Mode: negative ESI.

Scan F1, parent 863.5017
863.501[999] C43H75O17- precursor,255.233[487] C16H31O2-,183.139[315] C11H19O2-,71.014[132] C3H3O2-,89.025[124] C3H5O3-,101.024[99] C4H5O3-,397.136[71] C15H25O12-,165.129[53] C11H17O-
113.025[42] C5H5O3-,85.030[32] C4H5O2-
Interpretation: C43H75O17-; most likely C43H76O17 as [M-H]-. No structure assigned. Collision energy 27.5.

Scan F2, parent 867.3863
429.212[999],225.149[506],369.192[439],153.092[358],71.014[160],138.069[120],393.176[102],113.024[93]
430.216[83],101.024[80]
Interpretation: Ion formula probably C39H63O21-. Collision energy 27.5.

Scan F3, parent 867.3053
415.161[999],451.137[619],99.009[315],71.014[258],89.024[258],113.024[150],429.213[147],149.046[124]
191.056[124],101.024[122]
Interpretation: Small ions: 113.024 C5H5O3-, 101.024 C4H5O3-, 99.009 C4H3O3-, 89.024 C3H5O3-, 71.014 C3H3O2-. Possible markers: 113.024 (hexuronic acid or hexose fragment), 89.024 (lactate). Collision energy 27.5.

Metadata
Organism listed for the study: Boehmeria nivea
Instrument: Q Exactive
Study: Reference metabolome of Boehmeria nivea, several tissues, redundant spectra removed
